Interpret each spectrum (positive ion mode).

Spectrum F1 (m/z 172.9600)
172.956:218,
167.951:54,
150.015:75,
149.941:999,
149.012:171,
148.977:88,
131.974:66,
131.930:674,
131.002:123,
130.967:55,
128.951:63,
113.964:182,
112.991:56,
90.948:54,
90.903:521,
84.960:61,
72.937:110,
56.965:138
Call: Likely inorganic or metal-containing ion. RT 17 s.

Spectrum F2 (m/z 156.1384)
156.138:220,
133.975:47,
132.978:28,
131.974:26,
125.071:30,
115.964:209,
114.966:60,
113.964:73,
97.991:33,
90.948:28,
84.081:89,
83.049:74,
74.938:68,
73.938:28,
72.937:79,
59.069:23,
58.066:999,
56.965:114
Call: [M+H]+ of C9H17NO; probably Triacetonamine, CC1(C)CC(=O)CC(C)(C)N1 or a near isomer. Likely class: Piperidines. RT 21 s.
Assigned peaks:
  58.066 = C3H8N+ (loss of C6H10O)
  83.049 = C5H7O+ (loss of C4H11N)
  84.081 = C5H10N+ (loss of C4H8O)
  156.138 = C9H18NO+ precursor
Structure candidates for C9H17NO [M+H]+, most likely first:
  Triacetonamine, CC1(C)CC(=O)CC(C)(C)N1 42%
  other 58%

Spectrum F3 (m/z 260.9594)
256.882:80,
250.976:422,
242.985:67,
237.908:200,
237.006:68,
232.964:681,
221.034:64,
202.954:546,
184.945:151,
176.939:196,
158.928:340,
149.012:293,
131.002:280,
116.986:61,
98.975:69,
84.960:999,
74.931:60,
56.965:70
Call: Likely inorganic or metal-containing ion. RT 17 s.

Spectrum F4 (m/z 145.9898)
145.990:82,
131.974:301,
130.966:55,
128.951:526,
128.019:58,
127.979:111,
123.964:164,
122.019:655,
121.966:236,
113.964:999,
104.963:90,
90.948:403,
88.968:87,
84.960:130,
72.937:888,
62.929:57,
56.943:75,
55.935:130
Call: Likely inorganic or metal-containing ion. RT 20 s.

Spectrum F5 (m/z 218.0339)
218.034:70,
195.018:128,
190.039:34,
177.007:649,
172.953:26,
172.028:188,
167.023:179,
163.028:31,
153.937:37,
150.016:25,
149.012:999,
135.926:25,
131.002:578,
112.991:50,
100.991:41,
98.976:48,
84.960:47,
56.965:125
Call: Likely metal adduct ion. RT 18 s.

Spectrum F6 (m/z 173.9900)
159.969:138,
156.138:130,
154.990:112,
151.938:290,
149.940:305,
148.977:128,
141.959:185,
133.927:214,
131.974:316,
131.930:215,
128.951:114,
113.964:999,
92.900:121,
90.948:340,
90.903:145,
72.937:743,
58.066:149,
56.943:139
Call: Likely inorganic or metal-containing ion. RT 19 s.

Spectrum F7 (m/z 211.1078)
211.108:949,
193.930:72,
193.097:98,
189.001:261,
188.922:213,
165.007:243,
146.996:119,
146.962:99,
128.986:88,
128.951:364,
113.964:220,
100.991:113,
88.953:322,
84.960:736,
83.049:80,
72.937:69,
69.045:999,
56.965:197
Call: Ion C10H15N2O3+, likely [M+H]+ of C10H14N2O3; structure open. Some main peaks are unassigned, so the spectrum may be mixed. RT 19 s.

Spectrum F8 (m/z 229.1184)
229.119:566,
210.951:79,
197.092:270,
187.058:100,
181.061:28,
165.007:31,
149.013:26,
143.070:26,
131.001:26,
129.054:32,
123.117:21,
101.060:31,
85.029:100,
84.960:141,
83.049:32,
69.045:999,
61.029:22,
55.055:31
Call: Tentative composition C10H17N2O4+. RT 18 s.
Assigned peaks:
  69.045 = C3H5N2+
  85.029 = C4H5O2+
  197.092 = C9H13N2O3+ (loss of CH4O)
  229.119 = C10H17N2O4+ precursor

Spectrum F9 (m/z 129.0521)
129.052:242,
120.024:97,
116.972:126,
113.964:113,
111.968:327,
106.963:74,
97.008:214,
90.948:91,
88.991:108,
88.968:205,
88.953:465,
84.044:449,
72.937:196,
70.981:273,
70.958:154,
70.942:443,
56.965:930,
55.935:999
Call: Tentative composition C4H10NaO3+. The call may need more than this one scan. Some main peaks are unassigned, so the spectrum may be mixed. RT 20 s.

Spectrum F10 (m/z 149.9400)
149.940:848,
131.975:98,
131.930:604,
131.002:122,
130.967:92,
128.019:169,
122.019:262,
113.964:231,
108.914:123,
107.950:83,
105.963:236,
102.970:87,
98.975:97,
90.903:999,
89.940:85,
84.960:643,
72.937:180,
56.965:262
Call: Likely inorganic or metal-containing ion. RT 18 s.

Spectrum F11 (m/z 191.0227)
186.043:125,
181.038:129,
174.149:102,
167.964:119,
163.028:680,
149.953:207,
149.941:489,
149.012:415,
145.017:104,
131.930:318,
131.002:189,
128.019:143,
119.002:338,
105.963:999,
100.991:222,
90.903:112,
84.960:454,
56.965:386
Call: Reads as calcium adduct ion (CaC5H11O5+). RT 17 s.

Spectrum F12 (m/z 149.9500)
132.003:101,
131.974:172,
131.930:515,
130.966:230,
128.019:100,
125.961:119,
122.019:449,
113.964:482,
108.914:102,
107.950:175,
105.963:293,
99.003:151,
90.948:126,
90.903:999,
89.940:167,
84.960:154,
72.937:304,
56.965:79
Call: Likely inorganic or metal-containing ion. RT 20 s.

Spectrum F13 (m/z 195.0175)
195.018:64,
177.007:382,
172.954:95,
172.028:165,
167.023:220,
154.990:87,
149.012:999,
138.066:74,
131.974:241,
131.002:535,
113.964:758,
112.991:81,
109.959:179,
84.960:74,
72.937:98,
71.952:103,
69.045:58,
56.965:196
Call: Likely metal adduct ion. RT 19 s.

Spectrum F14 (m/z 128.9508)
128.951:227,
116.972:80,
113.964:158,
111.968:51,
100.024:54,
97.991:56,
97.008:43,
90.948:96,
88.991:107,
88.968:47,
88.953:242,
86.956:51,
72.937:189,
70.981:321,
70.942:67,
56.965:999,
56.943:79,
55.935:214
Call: Likely inorganic or metal-containing ion. RT 17 s.

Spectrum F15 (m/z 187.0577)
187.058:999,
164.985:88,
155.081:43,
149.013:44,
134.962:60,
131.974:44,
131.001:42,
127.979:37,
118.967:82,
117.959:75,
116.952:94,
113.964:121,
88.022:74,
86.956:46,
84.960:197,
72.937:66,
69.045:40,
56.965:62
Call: Tentative composition C6H12NaO5+. The call may need more than this one scan. RT 18 s.

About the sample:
Mass spectrometer: Q Exactive
Method: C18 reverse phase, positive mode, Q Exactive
Run type: blank
Project: ONR Primary - plasma
MassIVE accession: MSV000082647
